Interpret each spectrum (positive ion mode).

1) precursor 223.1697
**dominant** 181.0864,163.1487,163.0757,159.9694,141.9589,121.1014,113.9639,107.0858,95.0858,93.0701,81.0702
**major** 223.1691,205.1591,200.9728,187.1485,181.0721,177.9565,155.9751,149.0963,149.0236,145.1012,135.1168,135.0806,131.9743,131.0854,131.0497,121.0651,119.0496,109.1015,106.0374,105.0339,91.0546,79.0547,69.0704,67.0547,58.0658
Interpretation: Precursor loses H2O to 205.1591, 2 H2O to 187.1485, C2H4O2 to 163.1487. The ion is C14H23O2+. Confidence 0.98. RT 4.7 min.

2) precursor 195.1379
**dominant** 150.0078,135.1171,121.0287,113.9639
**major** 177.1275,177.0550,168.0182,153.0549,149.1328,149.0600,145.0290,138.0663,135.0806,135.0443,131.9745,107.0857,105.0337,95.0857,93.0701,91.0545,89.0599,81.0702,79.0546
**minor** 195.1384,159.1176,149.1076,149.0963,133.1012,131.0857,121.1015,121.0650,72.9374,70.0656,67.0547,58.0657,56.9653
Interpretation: Precursor loses H2O to 177.1275, CH2O2 to 149.1328, C2H6O to 149.0963, C2H4O2 to 135.1171. By mass alone: 149.1328 C11H17+, 135.1171 C10H15+, 107.0857 C8H11+, 95.0857 C7H11+, 93.0701 C7H9+, 91.0545 C7H7+, 81.0702 C6H9+, 79.0546 C6H7+. Possible markers: 91.0545 (benzyl or tropylium). RT 4.7 min.

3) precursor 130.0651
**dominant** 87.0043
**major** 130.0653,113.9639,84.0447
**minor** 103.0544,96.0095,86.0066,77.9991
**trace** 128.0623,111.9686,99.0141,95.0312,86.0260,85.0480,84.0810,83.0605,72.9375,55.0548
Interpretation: Best ion formula, uncertain: C9H8N+. May be an in-source fragment. Some main peaks are unassigned, so the spectrum may be mixed. RT 4.8 min.

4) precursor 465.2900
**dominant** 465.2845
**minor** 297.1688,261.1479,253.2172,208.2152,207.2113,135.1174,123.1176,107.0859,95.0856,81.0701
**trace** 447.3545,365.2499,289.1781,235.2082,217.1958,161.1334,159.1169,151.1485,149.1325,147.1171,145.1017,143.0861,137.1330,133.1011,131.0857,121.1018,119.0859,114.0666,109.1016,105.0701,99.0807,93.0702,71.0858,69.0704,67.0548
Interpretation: By mass alone: 161.1334 C12H17+, 135.1174 C10H15+, 123.1176 C9H15+, 109.1016 C8H13+, 107.0859 C8H11+, 95.0856 C7H11+, 93.0702 C7H9+, 81.0701 C6H9+. Tentative formulas, best first: C24H41N4O3S+ (89% of fragment height). RT 4.8 min.

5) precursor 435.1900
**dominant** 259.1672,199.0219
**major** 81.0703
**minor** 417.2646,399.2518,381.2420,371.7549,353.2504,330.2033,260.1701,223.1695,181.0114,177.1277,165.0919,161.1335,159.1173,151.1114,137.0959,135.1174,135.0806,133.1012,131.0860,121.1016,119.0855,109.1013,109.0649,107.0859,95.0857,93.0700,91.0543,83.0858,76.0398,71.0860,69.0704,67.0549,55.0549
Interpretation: By mass alone: 135.1174 C10H15+, 121.1016 C9H13+, 109.1013 C8H13+, 107.0859 C8H11+, 95.0857 C7H11+, 93.0700 C7H9+, 81.0703 C6H9+, 76.0398 C2H6NO2+. RT 4.8 min.

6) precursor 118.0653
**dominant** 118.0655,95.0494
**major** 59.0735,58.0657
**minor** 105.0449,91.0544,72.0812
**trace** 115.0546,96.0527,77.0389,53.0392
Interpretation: Precursor loses HCN to 91.0544. The ion is C8H8N+. RT 4.8 min.

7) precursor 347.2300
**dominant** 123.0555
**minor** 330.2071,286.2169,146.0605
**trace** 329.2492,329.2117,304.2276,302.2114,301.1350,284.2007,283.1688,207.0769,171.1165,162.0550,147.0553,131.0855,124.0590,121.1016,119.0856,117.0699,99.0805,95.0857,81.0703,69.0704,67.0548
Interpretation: Tentative formulas, best first: C15H31N4O5+ (67% of fragment height). RT 4.8 min.

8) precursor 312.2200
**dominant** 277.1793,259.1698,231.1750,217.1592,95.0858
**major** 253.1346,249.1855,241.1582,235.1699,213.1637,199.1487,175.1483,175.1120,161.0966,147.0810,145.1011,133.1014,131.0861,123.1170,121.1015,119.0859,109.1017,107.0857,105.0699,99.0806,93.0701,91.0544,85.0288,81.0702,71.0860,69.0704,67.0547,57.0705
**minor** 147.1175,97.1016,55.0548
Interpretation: Best ion formula, uncertain: C17H30NO4+. Confidence 0.79. RT 4.8 min.

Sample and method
Organism or sample type: Homo sapiens
MS platform: Q Exactive
Study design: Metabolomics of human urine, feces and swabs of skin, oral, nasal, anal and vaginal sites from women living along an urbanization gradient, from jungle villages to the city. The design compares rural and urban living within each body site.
Run details: extract: methanol; method: C18 positive ESI, Q Exactive; material: urine; clinical group: healthy
Study: Amerindians UrbanizationGradient
